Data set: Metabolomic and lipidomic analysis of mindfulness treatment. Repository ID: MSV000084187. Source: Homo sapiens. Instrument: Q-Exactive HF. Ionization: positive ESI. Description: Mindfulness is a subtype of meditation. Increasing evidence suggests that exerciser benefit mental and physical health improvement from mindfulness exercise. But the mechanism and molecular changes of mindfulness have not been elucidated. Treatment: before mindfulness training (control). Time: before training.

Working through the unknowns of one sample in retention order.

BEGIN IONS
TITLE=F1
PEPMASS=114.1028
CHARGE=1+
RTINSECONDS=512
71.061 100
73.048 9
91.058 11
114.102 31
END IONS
Best ion formula, uncertain: C5H12N3+.
Assigned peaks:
m/z 71.061 C3H7N2+ loss of C2H5N
m/z 114.102 precursor

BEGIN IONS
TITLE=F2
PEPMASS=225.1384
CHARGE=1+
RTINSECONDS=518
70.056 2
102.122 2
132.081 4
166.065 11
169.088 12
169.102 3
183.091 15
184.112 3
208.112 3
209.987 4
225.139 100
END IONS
Best ion formula, uncertain: C15H17N2+. This spectrum alone may not be enough to confirm it.

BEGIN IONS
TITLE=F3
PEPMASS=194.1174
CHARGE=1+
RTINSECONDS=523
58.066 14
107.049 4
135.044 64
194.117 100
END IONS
[M]+ of C11H16NO2; best candidate, uncertain: (4-carboxyphenyl)methyl-trimethylazanium, C[N+](C)(C)Cc1ccc(C(=O)O)cc1.
Assigned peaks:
m/z 58.066 C3H8N+
m/z 107.049 C7H7O+ loss of C4H9NO
m/z 135.044 C8H7O2+ loss of C3H9N
m/z 194.117 precursor
Ranked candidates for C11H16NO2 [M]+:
(4-carboxyphenyl)methyl-trimethylazanium, C[N+](C)(C)Cc1ccc(C(=O)O)cc1 58%
(3-carboxyphenyl)methyl-trimethylazanium, C[N+](C)(C)Cc1cccc(C(=O)O)c1 6%
other 36%

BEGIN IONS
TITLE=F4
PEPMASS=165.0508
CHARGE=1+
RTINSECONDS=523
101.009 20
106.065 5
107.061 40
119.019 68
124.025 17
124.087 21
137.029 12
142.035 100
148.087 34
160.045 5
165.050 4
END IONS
Probably not a sample metabolite as such: magnesium adduct ion, MgC6H9N2O2+.

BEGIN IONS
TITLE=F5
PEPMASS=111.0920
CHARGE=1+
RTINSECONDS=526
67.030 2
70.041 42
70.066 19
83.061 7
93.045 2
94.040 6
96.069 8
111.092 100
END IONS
Best ion formula, uncertain: C6H11N2+.

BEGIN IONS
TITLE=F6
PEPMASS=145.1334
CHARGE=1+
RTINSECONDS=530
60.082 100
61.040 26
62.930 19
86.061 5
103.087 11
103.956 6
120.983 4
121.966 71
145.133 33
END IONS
Tentatively 1,3-Dipropan-2-ylurea, CC(C)NC(=O)NC(C)C or a related isomer (C7H16N2O, [M+H]+). Class: Organic carbonic acids and derivatives.
Assigned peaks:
m/z 60.082 C3H10N+ loss of C4H7NO
m/z 86.061 C4H8NO+ loss of C3H9N
m/z 103.087 C4H11N2O+ loss of C3H6
m/z 145.133 precursor
Ranked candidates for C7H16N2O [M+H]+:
1,3-Dipropan-2-ylurea, CC(C)NC(=O)NC(C)C 50%
other 50%

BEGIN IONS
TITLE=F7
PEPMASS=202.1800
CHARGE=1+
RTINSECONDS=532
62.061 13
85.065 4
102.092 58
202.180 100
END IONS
Tentatively 4-Hydroxy-1-(2-hydroxyethyl)-2,2,6,6-tetramethylpiperidine, CC1(C)CC(O)CC(C)(C)N1CCO or a related isomer (C11H23NO2, [M+H]+).
Assigned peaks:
m/z 62.061 C2H8NO+
m/z 85.065 C5H9O+
m/z 102.092 C5H12NO+
m/z 202.180 precursor
Ranked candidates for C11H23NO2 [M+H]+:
4-Hydroxy-1-(2-hydroxyethyl)-2,2,6,6-tetramethylpiperidine, CC1(C)CC(O)CC(C)(C)N1CCO 39%
1-(2-hydroxyethyl)-2,2,5,6-tetramethylpiperidin-4-ol, CC1C(O)CC(C)(C)N(CCO)C1C 4%
1-(2-hydroxyethyl)-2,2,5,5-tetramethylpiperidin-4-ol, CC1(C)CN(CCO)C(C)(C)CC1O 4%
other 53%

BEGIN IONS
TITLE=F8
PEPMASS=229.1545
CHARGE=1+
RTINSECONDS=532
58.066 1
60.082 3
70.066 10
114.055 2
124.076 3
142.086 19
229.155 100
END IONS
Tentatively Tmap, CC(C(=O)N1CCCC1C(=O)[O-])[N+](C)(C)C or a related isomer (C11H21N2O3, [M]+). Class: Carboxylic acids and derivatives.
Assigned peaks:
m/z 58.066 C3H8N+
m/z 60.082 C3H10N+
m/z 70.066 C4H8N+
m/z 114.055 C5H8NO2+
m/z 124.076 C7H10NO+
m/z 142.086 C7H12NO2+ loss of C4H9NO
m/z 229.155 precursor
Ranked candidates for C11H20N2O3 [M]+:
Tmap, CC(C(=O)N1CCCC1C(=O)[O-])[N+](C)(C)C 44%
other 56%

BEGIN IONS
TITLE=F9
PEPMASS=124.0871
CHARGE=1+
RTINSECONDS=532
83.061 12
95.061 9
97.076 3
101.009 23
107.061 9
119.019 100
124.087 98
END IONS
The ion is C6H10N3+. A better scan would help confirm this.

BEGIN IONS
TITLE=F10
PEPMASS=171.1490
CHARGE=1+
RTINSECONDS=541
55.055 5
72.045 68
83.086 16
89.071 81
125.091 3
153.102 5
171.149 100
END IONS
Likely formula C9H18N2O ([M+H]+, ion C9H19N2O+).
Assigned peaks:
m/z 55.055 C4H7+
m/z 72.045 C3H6NO+ loss of C6H13N
m/z 83.086 C6H11+ loss of C3H8N2O
m/z 89.071 C3H9N2O+ loss of C6H10
m/z 171.149 precursor
Ranked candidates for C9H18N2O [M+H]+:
3-Cyclohexyl-1,1-dimethylurea, CN(C)C(=O)NC1CCCCC1 28%
other 72%

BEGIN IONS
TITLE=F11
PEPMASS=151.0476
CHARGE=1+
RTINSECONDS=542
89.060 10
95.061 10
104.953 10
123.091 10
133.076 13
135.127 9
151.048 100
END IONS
Best ion formula, uncertain: C5H8N2NaO2+. This ion alone may not settle the call.

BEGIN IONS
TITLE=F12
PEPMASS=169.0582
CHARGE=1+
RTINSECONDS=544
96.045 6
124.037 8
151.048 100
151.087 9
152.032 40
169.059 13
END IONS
Likely Glutamine, NC(=O)CCC(N)C(=O)O (C5H10N2O3, [M+Na]+).
Assigned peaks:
m/z 96.045 C5H6NO+ loss of H4NNaO2
m/z 124.037 C4H7NNaO2+ loss of CH3NO
m/z 151.048 C5H8N2NaO2+ loss of H2O
m/z 152.032 C5H7NNaO3+ loss of NH3
m/z 169.059 precursor
Ranked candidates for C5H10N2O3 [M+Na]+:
Glutamine, NC(=O)CCC(N)C(=O)O 80%
other 20%

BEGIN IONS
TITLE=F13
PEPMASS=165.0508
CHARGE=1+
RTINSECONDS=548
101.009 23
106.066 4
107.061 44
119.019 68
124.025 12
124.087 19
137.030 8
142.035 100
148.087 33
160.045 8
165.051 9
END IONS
Probably not a sample metabolite as such: magnesium adduct ion, MgC6H9N2O2+.

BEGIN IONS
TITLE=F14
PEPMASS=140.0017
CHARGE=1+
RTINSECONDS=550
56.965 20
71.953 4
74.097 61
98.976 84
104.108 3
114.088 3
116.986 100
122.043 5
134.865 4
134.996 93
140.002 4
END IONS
Reads as inorganic or metal-containing ion.

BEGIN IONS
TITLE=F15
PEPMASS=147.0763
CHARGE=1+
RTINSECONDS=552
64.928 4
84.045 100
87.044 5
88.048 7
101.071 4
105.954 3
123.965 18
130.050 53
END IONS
Tentatively Glutamine, NC(=O)CCC(N)C(=O)O or a related isomer (C5H10N2O3, [M+H]+).
Assigned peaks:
m/z 84.045 C4H6NO+ loss of CH5NO2
m/z 87.044 C4H7O2+ loss of CH4N2O
m/z 130.050 C5H8NO3+ loss of NH3
Ranked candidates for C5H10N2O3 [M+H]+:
Glutamine, NC(=O)CCC(N)C(=O)O 45%
other 55%

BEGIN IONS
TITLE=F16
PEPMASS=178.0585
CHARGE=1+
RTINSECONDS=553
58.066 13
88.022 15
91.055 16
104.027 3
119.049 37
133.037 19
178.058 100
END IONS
The ion is C6H9N3NaO2+.

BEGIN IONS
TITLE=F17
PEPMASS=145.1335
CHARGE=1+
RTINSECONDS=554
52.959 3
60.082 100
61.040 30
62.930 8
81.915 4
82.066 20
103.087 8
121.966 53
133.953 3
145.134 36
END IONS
Tentatively 1,3-Dipropan-2-ylurea, CC(C)NC(=O)NC(C)C or a related isomer (C7H16N2O, [M+H]+).
Assigned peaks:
m/z 60.082 C3H10N+ loss of C4H7NO
m/z 82.066 C5H8N+ loss of C2H9NO
m/z 103.087 C4H11N2O+ loss of C3H6
m/z 145.134 precursor
Ranked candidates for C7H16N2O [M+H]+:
1,3-Dipropan-2-ylurea, CC(C)NC(=O)NC(C)C 49%
other 51%

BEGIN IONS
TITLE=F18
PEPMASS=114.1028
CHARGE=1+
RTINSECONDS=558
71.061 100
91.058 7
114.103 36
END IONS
Best ion formula, uncertain: C5H12N3+. A better scan would help confirm this.
Assigned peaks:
m/z 71.061 C3H7N2+ loss of C2H5N
m/z 114.103 precursor

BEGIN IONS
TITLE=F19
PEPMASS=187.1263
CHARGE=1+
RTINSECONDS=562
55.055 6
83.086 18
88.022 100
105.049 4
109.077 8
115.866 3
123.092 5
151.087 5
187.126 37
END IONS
Tentatively 3-cyclohexyl-1,1-dimethylthiourea, CN(C)C(=S)NC1CCCCC1 or a related isomer (C9H18N2S, [M+H]+).
Assigned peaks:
m/z 55.055 C4H7+
m/z 83.086 C6H11+
m/z 88.022 C3H6NS+ loss of C6H13N
m/z 109.077 C6H9N2+ loss of C3H10S
m/z 123.092 C7H11N2+ loss of C2H8S
m/z 187.126 precursor
Ranked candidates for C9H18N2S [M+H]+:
3-cyclohexyl-1,1-dimethylthiourea, CN(C)C(=S)NC1CCCCC1 43%
other 57%

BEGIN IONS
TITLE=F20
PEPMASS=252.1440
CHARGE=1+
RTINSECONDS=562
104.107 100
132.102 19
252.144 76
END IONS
Likely formula C10H22NO6 ([M]+, ion C10H22NO6+).
Assigned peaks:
m/z 104.107 C5H14NO+
m/z 132.102 C6H14NO2+
m/z 252.144 precursor
Ranked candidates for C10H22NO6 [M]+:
C[N+](C)(C)CCOC(=O)C(O)C(O)C(O)CO (in silico) 20%
other 80%

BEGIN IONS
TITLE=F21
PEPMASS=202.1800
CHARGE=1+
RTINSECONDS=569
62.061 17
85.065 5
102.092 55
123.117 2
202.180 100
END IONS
Tentatively 4-Hydroxy-1-(2-hydroxyethyl)-2,2,6,6-tetramethylpiperidine, CC1(C)CC(O)CC(C)(C)N1CCO or a related isomer (C11H23NO2, [M+H]+). Class: Piperidines.
Assigned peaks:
m/z 62.061 C2H8NO+
m/z 85.065 C5H9O+
m/z 102.092 C5H12NO+
m/z 123.117 C9H15+ loss of C2H9NO2
m/z 202.180 precursor
Ranked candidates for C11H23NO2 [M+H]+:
4-Hydroxy-1-(2-hydroxyethyl)-2,2,6,6-tetramethylpiperidine, CC1(C)CC(O)CC(C)(C)N1CCO 39%
1-(2-hydroxyethyl)-2,2,5,6-tetramethylpiperidin-4-ol, CC1C(O)CC(C)(C)N(CCO)C1C 4%
1-(2-hydroxyethyl)-2,2,5,5-tetramethylpiperidin-4-ol, CC1(C)CN(CCO)C(C)(C)CC1O 4%
other 53%

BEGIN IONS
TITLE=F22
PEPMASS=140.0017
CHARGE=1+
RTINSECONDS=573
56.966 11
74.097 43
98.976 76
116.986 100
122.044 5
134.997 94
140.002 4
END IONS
Reads as inorganic or metal-containing ion.

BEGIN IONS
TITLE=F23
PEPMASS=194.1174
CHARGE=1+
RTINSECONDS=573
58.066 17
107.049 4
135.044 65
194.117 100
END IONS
[M]+ of C11H16NO2; best candidate, uncertain: (4-carboxyphenyl)methyl-trimethylazanium, C[N+](C)(C)Cc1ccc(C(=O)O)cc1.
Assigned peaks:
m/z 58.066 C3H8N+
m/z 107.049 C7H7O+ loss of C4H9NO
m/z 135.044 C8H7O2+ loss of C3H9N
m/z 194.117 precursor
Ranked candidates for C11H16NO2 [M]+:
(4-carboxyphenyl)methyl-trimethylazanium, C[N+](C)(C)Cc1ccc(C(=O)O)cc1 58%
(3-carboxyphenyl)methyl-trimethylazanium, C[N+](C)(C)Cc1cccc(C(=O)O)c1 6%
other 36%

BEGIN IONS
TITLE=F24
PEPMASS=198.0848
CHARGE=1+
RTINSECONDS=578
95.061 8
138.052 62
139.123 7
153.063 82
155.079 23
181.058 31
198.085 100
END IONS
Likely Citrulline, NC(=O)NCCCC(N)C(=O)O (C6H13N3O3, [M+Na]+).
Assigned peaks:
m/z 95.061 C5H7N2+
m/z 138.052 C5H9NNaO2+ loss of CH4N2O
m/z 153.063 C5H10N2NaO2+ loss of CH3NO
m/z 155.079 C5H12N2NaO2+ loss of HNCO
m/z 181.058 C6H10N2NaO3+ loss of NH3
m/z 198.085 precursor
Ranked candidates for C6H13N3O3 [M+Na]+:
Citrulline, NC(=O)NCCCC(N)C(=O)O 88%
other 12%

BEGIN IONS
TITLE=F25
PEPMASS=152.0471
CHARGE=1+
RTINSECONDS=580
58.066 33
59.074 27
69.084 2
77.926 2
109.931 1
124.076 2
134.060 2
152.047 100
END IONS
By mass alone: 58.066 C3H8N+. Candidate ion formulas, none certain: C4H11NO3P+ (62% of fragment height).

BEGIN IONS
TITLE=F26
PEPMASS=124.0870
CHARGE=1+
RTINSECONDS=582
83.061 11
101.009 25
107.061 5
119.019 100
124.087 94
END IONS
Best ion formula, uncertain: C6H10N3+. A better scan would help confirm this.

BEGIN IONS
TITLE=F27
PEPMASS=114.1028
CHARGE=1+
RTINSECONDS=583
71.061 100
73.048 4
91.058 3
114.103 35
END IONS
Best ion formula, uncertain: C5H12N3+.
Assigned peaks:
m/z 71.061 C3H7N2+ loss of C2H5N
m/z 114.103 precursor

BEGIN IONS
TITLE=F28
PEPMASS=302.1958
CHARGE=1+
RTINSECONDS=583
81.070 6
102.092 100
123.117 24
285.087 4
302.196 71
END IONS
Tentatively CC1(C)CC(OC(=O)CCC(=O)O)CC(C)(C)N1CCO or a related isomer (C15H27NO5, [M+H]+).
Assigned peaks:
m/z 81.070 C6H9+
m/z 102.092 C5H12NO+
m/z 123.117 C9H15+
m/z 302.196 precursor
Ranked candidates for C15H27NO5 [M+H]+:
CC1(C)CC(OC(=O)CCC(=O)O)CC(C)(C)N1CCO 38%
CC1(C)CC(O)CC(C)(C)N1CCOC(=O)CCC(=O)O 5%
CCON1C(C)(C)CC(OC(=O)CCC(=O)O)CC1(C)C 4%
CC(O)N1C(C)(C)CC(OC(=O)CCC(=O)O)CC1(C)C 3%
other 50%

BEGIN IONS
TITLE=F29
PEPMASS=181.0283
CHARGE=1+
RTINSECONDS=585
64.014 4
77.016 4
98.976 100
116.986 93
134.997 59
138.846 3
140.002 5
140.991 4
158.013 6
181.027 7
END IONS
Probably not a sample metabolite as such: calcium adduct ion, CaC6H9N2O2+.
